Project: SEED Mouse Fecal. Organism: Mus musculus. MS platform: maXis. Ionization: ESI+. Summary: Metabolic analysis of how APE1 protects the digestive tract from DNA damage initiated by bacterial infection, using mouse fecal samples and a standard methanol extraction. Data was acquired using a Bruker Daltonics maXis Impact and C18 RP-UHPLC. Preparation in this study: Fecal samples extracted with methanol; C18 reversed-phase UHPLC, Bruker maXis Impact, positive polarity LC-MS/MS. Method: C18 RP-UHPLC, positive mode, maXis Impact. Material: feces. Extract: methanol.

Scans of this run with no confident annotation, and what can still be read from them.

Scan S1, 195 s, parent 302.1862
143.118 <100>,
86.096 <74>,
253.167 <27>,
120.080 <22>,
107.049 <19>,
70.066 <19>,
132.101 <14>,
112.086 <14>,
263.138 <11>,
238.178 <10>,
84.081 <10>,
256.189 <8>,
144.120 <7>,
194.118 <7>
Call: Ranked ion formulas (unconfirmed): C17H24N3O2+, score 0.54. The first would be C17H23N3O2 as [M+H]+. Assuming C17H24N3O2+: fragments: 194.118 C11H16NO2+, 143.118 C7H15N2O+, 132.101 C6H14NO2+, 120.080 C8H10N+, 112.086 C5H10N3+, 107.049 C7H7O+, 86.096 C5H12N+, 84.081 C5H10N+, 70.066 C4H8N+.

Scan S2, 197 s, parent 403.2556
187.143 <100> (C9H19N2O2+),
143.118 <64> (C7H15N2O+),
86.097 <36> (C5H12N+),
171.113 <33> (C8H15N2O2+),
72.081 <20> (C4H10N+),
159.089 <17>,
110.071 <15> (C5H8N3+),
120.080 <12> (C8H10N+),
142.123 <12> (C8H16NO+),
132.101 <12> (C6H14NO2+),
84.081 <11> (C5H10N+),
136.077 <10>,
101.071 <10> (C4H9N2O+),
188.148 <10>
Call: Ion C18H35N4O6+, likely [M+H]+ of C18H34N4O6; structure open. A better scan would help confirm this.

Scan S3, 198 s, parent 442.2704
206.118 <100> (C12H16NO2+),
442.269 <19> (C25H36N3O4+ (precursor)),
207.121 <17>,
205.134 <17> (C12H17N2O+),
107.049 <15> (C7H7O+),
277.193 <13> (C21H25+),
220.132 <8> (C13H18NO2+),
276.207 <8> (C16H26N3O+),
72.082 <7> (C4H10N+),
149.060 <7> (C9H9O2+),
425.245 <7> (C25H33N2O4+),
294.220 <6> (C21H28N+),
110.071 <6> (C5H8N3+),
357.098 <3>
Call: Ion C25H36N3O4+, likely [M+H]+ of C25H35N3O4; structure open. Class: Phenols.
Ranked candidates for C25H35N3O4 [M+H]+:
NCCCCN(CCCNC(=O)CCc1ccc(O)cc1)C(=O)CCc1ccc(O)cc1 (in silico) 0.11
O=C(CCc1ccc(O)cc1)NCCCCNCCCNC(=O)CCc1ccc(O)cc1 (in silico) 0.05
something else 0.84

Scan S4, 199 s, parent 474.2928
86.097 <100> (C5H12N+),
212.103 <96> (C9H14N3O3+),
230.114 <84>,
297.193 <66>,
187.144 <56> (C9H19N2O2+),
184.108 <51> (C8H14N3O2+),
120.082 <46>,
116.071 <44> (C5H10NO2+),
169.134 <41> (C9H17N2O+),
245.186 <37> (C12H25N2O3+),
129.065 <35> (C5H9N2O2+),
233.165 <35> (C14H21N2O+),
213.121 <34>,
226.153 <33> (C11H20N3O2+)
Call: Ion C21H40N5O7+, likely [M+H]+ of C21H39N5O7; structure open.

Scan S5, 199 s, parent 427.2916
215.139 <100> (C10H19N2O3+),
86.096 <17> (C5H12N+),
216.144 <12>,
185.164 <12> (C10H21N2O+),
110.070 <11> (C5H8N3+),
70.066 <11> (C4H8N+),
120.081 <9> (C8H10N+),
177.054 <8> (C10H9O3+),
181.061 <8> (C8H9N2O3+),
259.097 <8>,
136.074 <7>,
169.133 <7> (C9H17N2O+),
159.080 <7> (C11H11O+),
129.102 <6> (C6H13N2O+)
Call: Ion C21H39N4O5+, likely [M+H]+ of C21H38N4O5; structure open. Class: Polypeptides. A better scan would help confirm this.
Ranked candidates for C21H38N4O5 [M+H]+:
CC(C)CC(NC(=O)C(N)C(C)C)C(=O)N1CCCC1C(=O)NC(C(=O)O)C(C)C 0.12
CCC(C)C(NC(=O)C(N)C(C)C)C(=O)N1CCCC1C(=O)NC(C(=O)O)C(C)C (in silico) 0.05
something else 0.83

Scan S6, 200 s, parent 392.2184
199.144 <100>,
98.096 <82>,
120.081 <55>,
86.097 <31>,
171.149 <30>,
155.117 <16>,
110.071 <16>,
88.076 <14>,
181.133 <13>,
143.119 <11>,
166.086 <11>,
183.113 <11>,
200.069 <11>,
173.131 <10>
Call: By mass alone: 120.081 C8H10N+, 98.096 C6H12N+, 88.076 C4H10NO+, 86.097 C5H12N+. Often a marker: 120.081 (phenylalanine immonium), 86.097 (leucine or isoleucine immonium); isomers are possible. Ranked ion formulas (unconfirmed): C20H30N3O5+, score 0.10.

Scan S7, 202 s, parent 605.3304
244.129 <100> (C10H18N3O4+),
187.144 <31> (C9H19N2O2+),
147.076 <22> (C5H11N2O3+),
215.140 <21> (C10H19N2O3+),
236.111 <19>,
245.130 <19>,
391.194 <16>,
120.080 <15> (C8H10N+),
229.155 <12> (C11H21N2O3+),
235.108 <8> (C12H15N2O3+),
349.199 <8>,
377.186 <8>,
603.203 <7>,
86.097 <7> (C5H12N+)
Call: Ion C29H45N6O8+, likely [M+H]+ of C29H44N6O8; structure open. Class: Polypeptides. A better scan would help confirm this.

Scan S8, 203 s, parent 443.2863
187.144 <100> (C9H19N2O2+),
215.139 <36> (C10H19N2O3+),
116.071 <22> (C5H10NO2+),
86.097 <22> (C5H12N+),
206.117 <20> (C12H16NO2+),
120.081 <13> (C8H10N+),
229.154 <12> (C11H21N2O3+),
188.148 <12>,
147.044 <9> (C9H7O2+),
101.070 <6> (C4H9N2O+),
216.140 <5>,
441.211 <5>,
207.121 <4>,
142.123 <4> (C8H16NO+)
Call: Best ion formula, uncertain: C21H39N4O6+.

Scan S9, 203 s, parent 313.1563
120.081 <100> (C8H10N+),
136.076 <26> (C8H10NO+),
110.073 <14>,
121.082 <13>,
311.145 <13>,
209.132 <12> (C16H17+),
139.048 <11>,
103.055 <10>,
107.050 <9> (C7H7O+),
149.061 <8>,
207.116 <8> (C16H15+),
295.169 <8>,
119.085 <8> (C9H11+),
167.073 <8>
Call: Likely Phe-Phe, NC(Cc1ccccc1)C(=O)NC(Cc1ccccc1)C(=O)O or a close isomer (C18H20N2O3, [M+H]+). A better scan would help confirm this.
Ranked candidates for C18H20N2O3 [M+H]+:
Phe-Phe, NC(Cc1ccccc1)C(=O)NC(Cc1ccccc1)C(=O)O 0.75
something else 0.25

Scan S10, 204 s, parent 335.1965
143.118 <100> (C7H15N2O+),
176.106 <75> (C11H14NO+),
86.097 <64> (C5H12N+),
120.080 <60> (C8H10N+),
158.096 <36> (C11H12N+),
132.081 <30> (C9H10N+),
274.118 <17>,
192.101 <14> (C11H14NO2+),
166.087 <13> (C9H12NO2+),
240.160 <12> (C13H22NO3+),
130.066 <11>,
159.091 <10> (C10H11N2+),
187.085 <9> (C11H11N2O+),
119.073 <9>
Call: Best ion formula, uncertain: C18H27N2O4+.
Ranked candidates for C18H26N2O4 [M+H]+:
CCC(=O)c1ccc(CC(N)C(=O)NC(CC(C)C)C(=O)O)cc1 0.06
COC(=O)C(Cc1ccccc1)NC(=O)C(CC(C)C)NC(C)=O 0.06
something else 0.88

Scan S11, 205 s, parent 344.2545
86.097 <100> (C5H12N+),
185.165 <56> (C10H21N2O+),
72.082 <32> (C4H10N+),
273.124 <28>,
245.186 <18> (C12H25N2O3+),
149.060 <11> (C9H9O2+),
255.111 <11>,
120.080 <11> (C8H10N+),
132.103 <11>,
119.085 <10> (C9H11+),
87.100 <9>,
137.096 <9> (C9H13O+),
204.175 <9> (C14H22N+),
145.101 <9> (C11H13+)
Call: Best ion formula, uncertain: C17H34N3O4+.
Ranked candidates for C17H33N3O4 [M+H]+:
Leu-Val-Ile, CCC(C)C(NC(=O)C(NC(=O)C(N)CC(C)C)C(C)C)C(=O)O 0.15
Leu-Val-Leu, CC(C)CC(N)C(=O)NC(C(=O)NC(CC(C)C)C(=O)O)C(C)C 0.06
Val-Ile-Leu, CCC(C)C(NC(=O)C(N)C(C)C)C(=O)NC(CC(C)C)C(=O)O 0.06
CCCC(N)C(=O)NC(C(=O)NC(C(=O)O)C(C)CC)C(C)CC (in silico) 0.04
something else 0.69

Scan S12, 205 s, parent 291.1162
170.097 <100> (C12H12N+),
144.081 <82> (C10H10N+),
146.060 <27> (C9H8NO+),
130.067 <23> (C6H12NS+),
156.079 <17> (C11H10N+),
169.089 <17>,
162.056 <17>,
110.070 <15>,
129.070 <15> (C10H9+),
155.075 <14>,
188.070 <13> (C11H10NO2+),
103.057 <12> (C5H11S+),
171.098 <12>,
168.079 <11> (C12H10N+)
Call: Ion C15H19N2O2S+, likely [M+H]+ of C15H18N2O2S; structure open.
Ranked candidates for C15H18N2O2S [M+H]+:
CSCCC1NC(C(=O)O)Cc2c1[nH]c1ccccc21 (in silico) 0.18
something else 0.82

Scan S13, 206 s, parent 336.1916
128.070 <100> (C6H10NO2+),
149.074 <60>,
205.099 <40> (C16H13+),
120.082 <34>,
142.087 <31> (C7H12NO2+),
132.048 <30>,
86.097 <26> (C5H12N+),
159.059 <23>,
102.037 <22>,
317.151 <22>,
240.159 <19> (C13H22NO3+),
131.063 <16>,
124.077 <15>,
143.118 <14> (C7H15N2O+)
Call: Tentatively Gly-Leu-Phe, CC(C)CC(NC(=O)CN)C(=O)NC(Cc1ccccc1)C(=O)O or a related isomer (C17H25N3O4, [M+H]+). A better scan would help confirm this.
Ranked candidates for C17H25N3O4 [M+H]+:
Gly-Leu-Phe, CC(C)CC(NC(=O)CN)C(=O)NC(Cc1ccccc1)C(=O)O 0.27
Leu-Gly-Phe, CC(C)CC(N)C(=O)NCC(=O)NC(Cc1ccccc1)C(=O)O 0.09
Gly-Ile-Phe, CCC(C)C(NC(=O)CN)C(=O)NC(Cc1ccccc1)C(=O)O 0.08
Val-Ala-Phe, CC(NC(=O)C(N)C(C)C)C(=O)NC(Cc1ccccc1)C(=O)O 0.04
something else 0.52

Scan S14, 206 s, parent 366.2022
120.080 <100> (C8H10N+),
207.112 <74> (C11H15N2O2+),
162.091 <32> (C10H12NO+),
110.071 <20> (C5H8N3+),
144.082 <15> (C10H10N+),
121.084 <11>,
136.076 <11> (C8H10NO+),
208.114 <7>,
364.213 <7>,
86.097 <7> (C5H12N+),
147.117 <6> (C11H15+),
279.171 <6> (C15H23N2O3+),
121.065 <5> (C8H9O+),
165.054 <5> (C9H9O3+)
Call: Ion C18H28N3O5+, likely [M+H]+ of C18H27N3O5; structure open. Class: Polypeptides.
Ranked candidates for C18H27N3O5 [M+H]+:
Ser-Phe-Leu, CC(C)CC(NC(=O)C(Cc1ccccc1)NC(=O)C(N)CO)C(=O)O 0.23
Ser-Phe-Ile, CCC(C)C(NC(=O)C(Cc1ccccc1)NC(=O)C(N)CO)C(=O)O 0.15
something else 0.62

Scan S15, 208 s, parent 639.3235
263.139 <100> (C14H19N2O3+),
295.165 <68> (C15H23N2O4+),
313.176 <61> (C15H25N2O5+),
323.160 <55>,
331.186 <46> (C15H27N2O6+),
265.154 <38> (C14H21N2O3+),
279.134 <35> (C14H19N2O4+),
293.150 <34> (C15H21N2O4+),
116.071 <33> (C5H10NO2+),
341.171 <32>,
218.103 <28> (C9H16NO5+),
120.081 <27> (C8H10N+),
470.229 <26>,
440.218 <24>
Call: Best ion formula, uncertain: C30H47N4O11+.
Ranked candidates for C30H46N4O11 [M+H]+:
CC(C)CC(NC(=O)C(NCC(=O)C(O)C(O)C(O)CO)C(C)O)C(=O)NC(Cc1ccccc1)C(=O)N1CCCC1C(=O)O (in silico) 0.14
something else 0.86

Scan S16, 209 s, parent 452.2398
146.081 <100> (C6H12NO3+),
100.075 <37> (C5H10NO+),
259.165 <23> (C12H23N2O4+),
120.082 <17>,
86.097 <16> (C5H12N+),
156.067 <11>,
241.155 <9> (C12H21N2O3+),
147.085 <8>,
213.160 <7> (C11H21N2O2+),
187.147 <7> (C14H19+),
84.082 <6> (C5H10N+),
229.154 <5> (C11H21N2O3+),
166.086 <5> (C9H12NO2+),
452.237 <5> (C22H34N3O7+ (precursor))
Call: Ion C22H34N3O7+, likely [M+H]+ of C22H33N3O7; structure open.

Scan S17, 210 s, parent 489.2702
199.144 <100> (C10H19N2O2+),
227.138 <35> (C11H19N2O3+),
120.081 <29> (C8H10N+),
145.060 <26> (C5H9N2O3+),
171.150 <22> (C9H19N2O+),
116.070 <20> (C5H10NO2+),
263.139 <20> (C14H19N2O3+),
200.147 <13>,
231.133 <10> (C10H19N2O4+),
98.097 <9> (C6H12N+),
86.097 <6> (C5H12N+),
228.141 <6>,
155.117 <5> (C8H15N2O+),
183.114 <5> (C9H15N2O2+)
Call: Best ion formula, uncertain: C25H37N4O6+.

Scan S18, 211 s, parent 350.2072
86.097 <100> (C5H12N+),
157.133 <89> (C8H17N2O+),
120.081 <77> (C8H10N+),
166.085 <18> (C9H12NO2+),
146.059 <15> (C9H8NO+),
130.066 <12> (C9H8N+),
165.104 <11>,
105.071 <11> (C8H9+),
121.084 <11>,
185.129 <10> (C9H17N2O2+),
87.099 <10>,
149.059 <9> (C9H9O2+),
110.072 <9> (C5H8N3+),
145.102 <8> (C11H13+)
Call: Tentatively Ala-Leu-Phe, CC(C)CC(NC(=O)C(C)N)C(=O)NC(Cc1ccccc1)C(=O)O or a related isomer (C18H27N3O4, [M+H]+).
Ranked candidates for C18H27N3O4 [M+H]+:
Ala-Leu-Phe, CC(C)CC(NC(=O)C(C)N)C(=O)NC(Cc1ccccc1)C(=O)O 0.06
Ala-Ile-Phe, CCC(C)C(NC(=O)C(C)N)C(=O)NC(Cc1ccccc1)C(=O)O 0.05
Ala-Phe-Leu, CC(C)CC(NC(=O)C(Cc1ccccc1)NC(=O)C(C)N)C(=O)O 0.05
Leu-Ala-Phe, CC(C)CC(N)C(=O)NC(C)C(=O)NC(Cc1ccccc1)C(=O)O 0.04
something else 0.80

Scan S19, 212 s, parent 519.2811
211.144 <100> (C11H19N2O2+),
263.138 <86> (C14H19N2O3+),
120.081 <70> (C8H10N+),
116.071 <67> (C5H10NO2+),
231.170 <63> (C11H23N2O3+),
118.086 <53> (C5H12NO2+),
239.138 <46> (C12H19N2O3+),
229.155 <45> (C11H21N2O3+),
259.166 <28> (C12H23N2O4+),
257.149 <20> (C12H21N2O4+),
212.147 <19>,
86.097 <18> (C5H12N+),
406.235 <14>,
206.117 <13> (C12H16NO2+)
Call: Ion C26H39N4O7+, likely [M+H]+ of C26H38N4O7; structure open. Class: Carboxylic acids and derivatives.

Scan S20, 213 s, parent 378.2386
263.139 <100> (C14H19N2O3+),
120.081 <88> (C8H10N+),
70.065 <24> (C4H8N+),
86.096 <23> (C5H12N+),
264.142 <19>,
183.149 <17> (C10H19N2O+),
229.154 <14> (C11H21N2O3+),
187.145 <13> (C9H19N2O2+),
116.069 <13> (C5H10NO2+),
145.029 <11> (C9H5O2+),
177.056 <10>,
217.135 <10>,
166.087 <9>,
110.071 <7> (C5H8N3+)
Call: Best ion formula, uncertain: C20H32N3O4+.
Ranked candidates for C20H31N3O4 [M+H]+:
Leu-Val-Phe, CC(C)CC(N)C(=O)NC(C(=O)NC(Cc1ccccc1)C(=O)O)C(C)C 0.10
Leu-Phe-Val, CC(C)CC(N)C(=O)NC(Cc1ccccc1)C(=O)NC(C(=O)O)C(C)C 0.04
something else 0.86

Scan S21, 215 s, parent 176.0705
130.065 <100> (C9H8N+ indolylmethyl (quinolinium)),
103.054 <15> (C8H7+),
131.069 <11>,
91.055 <3>,
128.053 <3>,
132.074 <3>,
142.053 <3>
Call: [M+H]+ of C10H9NO2, probably Indole-3-acetic acid, O=C(O)Cc1c[nH]c2ccccc12. Class: Indoles and derivatives.
Ranked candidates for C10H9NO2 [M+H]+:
Indole-3-acetic acid, O=C(O)Cc1c[nH]c2ccccc12 0.71
something else 0.29

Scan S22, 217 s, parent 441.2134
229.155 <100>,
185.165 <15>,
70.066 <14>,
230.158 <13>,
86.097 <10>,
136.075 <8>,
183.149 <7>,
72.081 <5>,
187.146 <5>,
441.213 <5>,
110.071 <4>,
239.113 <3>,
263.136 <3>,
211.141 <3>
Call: By mass alone: 86.097 C5H12N+, 70.066 C4H8N+.

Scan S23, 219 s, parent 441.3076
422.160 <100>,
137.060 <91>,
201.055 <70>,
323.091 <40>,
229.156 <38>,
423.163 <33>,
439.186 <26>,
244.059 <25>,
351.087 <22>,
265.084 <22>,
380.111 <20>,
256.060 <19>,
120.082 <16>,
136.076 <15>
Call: Ion C22H41N4O5+, likely [M+H]+ of C22H40N4O5; structure open. Much of the strong signal is not assigned to this ion.

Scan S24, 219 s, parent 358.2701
86.097 <100> (C5H12N+),
199.181 <43> (C11H23N2O+),
120.082 <16>,
245.186 <10> (C12H25N2O3+),
204.063 <9>,
110.069 <8>,
116.068 <6>,
156.080 <6> (C11H10N+),
105.071 <6> (C8H9+),
206.045 <5>,
93.069 <5> (C7H9+),
123.082 <5>,
157.101 <5> (C12H13+),
162.054 <5> (C9H8NO2+)
Call: Tentatively Leu-Leu-Ile, CCC(C)C(NC(=O)C(CC(C)C)NC(=O)C(N)CC(C)C)C(=O)O or a related isomer (C18H35N3O4, [M+H]+). A better scan would help confirm this.
Ranked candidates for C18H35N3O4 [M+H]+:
Leu-leu-leu, CC(C)CC(N)C(=O)NC(CC(C)C)C(=O)NC(CC(C)C)C(=O)O 0.12
Leu-Leu-Ile, CCC(C)C(NC(=O)C(CC(C)C)NC(=O)C(N)CC(C)C)C(=O)O 0.03
Ile-Ile-Ile, CCC(C)C(N)C(=O)NC(C(=O)NC(C(=O)O)C(C)CC)C(C)CC 0.03
something else 0.82

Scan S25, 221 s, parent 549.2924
146.081 <100> (C6H12NO3+),
259.165 <74> (C12H23N2O4+),
263.139 <39> (C14H19N2O3+),
287.160 <30> (C13H23N2O5+),
116.070 <30> (C5H10NO2+),
120.081 <21> (C8H10N+),
100.076 <15> (C5H10NO+),
239.175 <13> (C13H23N2O2+),
260.168 <11>,
147.084 <7>,
264.143 <6>,
267.170 <5> (C14H23N2O3+),
86.097 <5> (C5H12N+),
241.155 <5> (C12H21N2O3+)
Call: Best ion formula, uncertain: C27H41N4O8+.

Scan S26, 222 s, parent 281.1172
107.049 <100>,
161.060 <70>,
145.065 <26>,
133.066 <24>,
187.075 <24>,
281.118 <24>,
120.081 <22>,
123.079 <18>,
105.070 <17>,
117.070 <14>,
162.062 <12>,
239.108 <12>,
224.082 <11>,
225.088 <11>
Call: By mass alone: 120.081 C8H10N+, 117.070 C9H9+, 105.070 C8H9+. Often a marker: 120.081 (phenylalanine immonium); isomers are possible.

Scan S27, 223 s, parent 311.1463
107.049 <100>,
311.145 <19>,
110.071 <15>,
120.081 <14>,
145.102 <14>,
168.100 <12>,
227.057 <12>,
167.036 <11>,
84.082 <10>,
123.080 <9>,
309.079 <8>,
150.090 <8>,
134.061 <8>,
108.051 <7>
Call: By mass alone: 145.102 C11H13+, 120.081 C8H10N+, 84.082 C5H10N+.

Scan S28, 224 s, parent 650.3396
247.129 <100> (C10H19N2O5+),
360.213 <60>,
388.210 <30>,
263.139 <28> (C14H19N2O3+),
342.204 <18>,
116.070 <16> (C5H10NO2+),
248.135 <14>,
274.140 <14>,
229.118 <14> (C10H17N2O4+),
250.128 <14>,
100.075 <13> (C5H10NO+),
535.277 <13>,
120.080 <13> (C8H10N+),
241.155 <12> (C12H21N2O3+)
Call: Ion C31H48N5O10+, likely [M+H]+ of C31H47N5O10; structure open. Class: Carboxylic acids and derivatives.

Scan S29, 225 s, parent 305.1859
144.138 <100> (C8H18NO+),
180.101 <79> (C10H14NO2+),
120.081 <24> (C8H10N+),
138.091 <21> (C8H12NO+),
147.119 <11>,
121.088 <10>,
145.141 <10>,
192.098 <10>,
121.066 <9>,
146.058 <9>,
243.149 <8> (C15H19N2O+),
166.084 <8>,
133.102 <8> (C10H13+),
146.094 <7>
Call: Best ion formula, uncertain: C17H25N2O3+.
